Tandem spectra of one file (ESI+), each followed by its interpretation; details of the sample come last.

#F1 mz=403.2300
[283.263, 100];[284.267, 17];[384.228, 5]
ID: Ranked ion formulas (unconfirmed): C24H35O3S+ 0.26. Elutes at 1738 s.

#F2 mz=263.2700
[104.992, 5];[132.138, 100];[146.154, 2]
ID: Tentative composition C14H35N2O2+. (p = 0.74). Elutes at 1746 s.

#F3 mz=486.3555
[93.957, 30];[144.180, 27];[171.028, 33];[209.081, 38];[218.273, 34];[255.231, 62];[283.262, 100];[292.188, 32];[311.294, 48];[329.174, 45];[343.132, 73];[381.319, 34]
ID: Tentative composition C28H49NNaO4+. This ion alone may not settle the call. Elutes at 1752 s.

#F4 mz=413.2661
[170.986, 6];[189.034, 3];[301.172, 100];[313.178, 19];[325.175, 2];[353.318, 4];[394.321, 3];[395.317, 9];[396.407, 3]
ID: Tentative composition C24H38NaO4+. A better scan would help confirm this. Much of the strong signal is not assigned to this ion. Elutes at 1746 s.

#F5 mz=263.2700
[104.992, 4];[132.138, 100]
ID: Tentative composition C14H35N2O2+. (p = 0.74). Elutes at 1732 s.

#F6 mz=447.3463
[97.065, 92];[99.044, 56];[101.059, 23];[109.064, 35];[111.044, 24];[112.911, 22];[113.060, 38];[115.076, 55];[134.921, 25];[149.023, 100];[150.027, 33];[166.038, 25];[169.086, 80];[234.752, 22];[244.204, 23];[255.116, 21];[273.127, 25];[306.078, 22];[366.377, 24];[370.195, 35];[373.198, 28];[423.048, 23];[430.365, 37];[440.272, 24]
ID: Fragments: 149.023 C8H5O3+, 97.065 C6H9O+. Ion C28H47O4+, likely [M+H]+ of C28H46O4; structure open. Class: Benzene and substituted derivatives. (p = 0.80). Elutes at 1755 s.

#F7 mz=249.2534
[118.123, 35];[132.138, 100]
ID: Low-mass fragments fit 132.138 C7H18NO+, 118.123 C6H16NO+. Elutes at 1722 s.

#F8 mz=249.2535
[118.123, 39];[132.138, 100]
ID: Low-mass fragments fit 132.138 C7H18NO+, 118.123 C6H16NO+. Elutes at 1746 s.

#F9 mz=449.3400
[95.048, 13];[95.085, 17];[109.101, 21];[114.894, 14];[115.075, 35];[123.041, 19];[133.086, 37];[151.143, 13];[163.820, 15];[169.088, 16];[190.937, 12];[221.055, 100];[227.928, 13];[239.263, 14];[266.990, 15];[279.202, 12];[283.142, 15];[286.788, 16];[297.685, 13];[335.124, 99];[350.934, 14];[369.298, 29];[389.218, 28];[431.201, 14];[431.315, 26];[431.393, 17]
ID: Low-mass fragments fit 133.086 C6H13O3+, 115.075 C6H11O2+, 109.101 C8H13+. Often a marker: 133.086 (polyethylene glycol unit); isomers are possible. Elutes at 1742 s.

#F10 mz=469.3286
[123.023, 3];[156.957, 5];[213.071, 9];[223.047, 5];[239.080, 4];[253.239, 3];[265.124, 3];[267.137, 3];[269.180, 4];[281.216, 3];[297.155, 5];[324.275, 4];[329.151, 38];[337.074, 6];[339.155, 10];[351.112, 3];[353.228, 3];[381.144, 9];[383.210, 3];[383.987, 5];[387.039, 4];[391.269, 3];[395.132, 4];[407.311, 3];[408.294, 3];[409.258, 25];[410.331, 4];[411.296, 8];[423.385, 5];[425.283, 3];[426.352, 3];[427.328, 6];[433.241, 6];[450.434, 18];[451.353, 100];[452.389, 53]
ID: Tentative composition C28H46NaO4+. A better scan would help confirm this. Elutes at 1764 s.

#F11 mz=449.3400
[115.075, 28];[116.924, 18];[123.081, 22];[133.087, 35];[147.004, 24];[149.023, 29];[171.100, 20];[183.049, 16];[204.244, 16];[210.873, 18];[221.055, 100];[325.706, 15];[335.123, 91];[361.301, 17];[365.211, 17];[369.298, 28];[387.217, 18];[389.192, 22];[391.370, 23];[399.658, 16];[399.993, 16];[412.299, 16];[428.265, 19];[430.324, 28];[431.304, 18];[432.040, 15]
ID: Low-mass fragments fit 123.081 C8H11O+, 115.075 C6H11O2+. Elutes at 1731 s.

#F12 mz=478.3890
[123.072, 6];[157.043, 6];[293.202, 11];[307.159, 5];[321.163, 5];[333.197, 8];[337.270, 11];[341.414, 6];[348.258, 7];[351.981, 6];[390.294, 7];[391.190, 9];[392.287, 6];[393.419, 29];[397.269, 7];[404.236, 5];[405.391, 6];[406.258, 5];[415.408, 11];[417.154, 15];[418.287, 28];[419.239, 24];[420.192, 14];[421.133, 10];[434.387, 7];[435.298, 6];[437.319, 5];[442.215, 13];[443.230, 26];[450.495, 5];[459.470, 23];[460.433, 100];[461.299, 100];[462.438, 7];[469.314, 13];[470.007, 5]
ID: Tentative composition C29H52NO4+. Much of the strong signal is not assigned to this ion. Elutes at 1750 s.

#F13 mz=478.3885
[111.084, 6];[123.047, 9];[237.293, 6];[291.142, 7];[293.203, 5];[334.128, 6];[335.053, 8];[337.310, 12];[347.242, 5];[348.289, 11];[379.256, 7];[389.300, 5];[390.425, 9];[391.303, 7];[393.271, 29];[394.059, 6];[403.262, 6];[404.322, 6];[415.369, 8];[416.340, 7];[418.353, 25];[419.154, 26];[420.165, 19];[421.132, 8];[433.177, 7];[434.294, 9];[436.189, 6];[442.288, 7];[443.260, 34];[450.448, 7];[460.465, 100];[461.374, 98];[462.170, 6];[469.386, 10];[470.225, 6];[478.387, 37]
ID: Tentative composition C29H52NO4+. A better scan would help confirm this. Much of the strong signal is not assigned to this ion. Elutes at 1737 s.

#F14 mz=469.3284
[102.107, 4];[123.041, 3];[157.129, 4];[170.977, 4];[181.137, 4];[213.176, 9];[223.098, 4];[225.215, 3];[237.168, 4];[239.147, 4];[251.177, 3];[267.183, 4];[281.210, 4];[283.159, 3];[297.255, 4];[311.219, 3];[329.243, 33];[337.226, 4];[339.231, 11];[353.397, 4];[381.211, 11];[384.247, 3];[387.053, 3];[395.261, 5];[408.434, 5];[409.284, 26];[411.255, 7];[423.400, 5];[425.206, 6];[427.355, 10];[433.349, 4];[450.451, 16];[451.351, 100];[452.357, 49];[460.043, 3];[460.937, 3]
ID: Tentative composition C28H46NaO4+. A better scan would help confirm this. Elutes at 1751 s.

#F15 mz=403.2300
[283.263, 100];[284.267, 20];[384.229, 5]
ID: Ranked ion formulas (unconfirmed): C24H35O3S+ 0.36. Elutes at 1754 s.

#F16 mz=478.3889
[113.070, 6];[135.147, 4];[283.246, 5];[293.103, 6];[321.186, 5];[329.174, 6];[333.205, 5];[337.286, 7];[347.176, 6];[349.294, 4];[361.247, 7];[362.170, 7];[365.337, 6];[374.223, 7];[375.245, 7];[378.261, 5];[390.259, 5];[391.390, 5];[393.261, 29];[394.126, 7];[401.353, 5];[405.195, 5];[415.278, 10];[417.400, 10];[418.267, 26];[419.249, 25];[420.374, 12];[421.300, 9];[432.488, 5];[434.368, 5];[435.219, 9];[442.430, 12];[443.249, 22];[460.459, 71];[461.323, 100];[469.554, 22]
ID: Tentative composition C29H52NO4+. A better scan would help confirm this. Much of the strong signal is not assigned to this ion. Elutes at 1762 s.

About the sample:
Mass spectrometer: LTQ Velos ETD
Study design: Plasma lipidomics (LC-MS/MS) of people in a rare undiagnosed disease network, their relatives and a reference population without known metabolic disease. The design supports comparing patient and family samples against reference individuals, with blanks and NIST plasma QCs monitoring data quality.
Run type: blank
Method: LC-MS/MS lipidomics positive mode
Dataset: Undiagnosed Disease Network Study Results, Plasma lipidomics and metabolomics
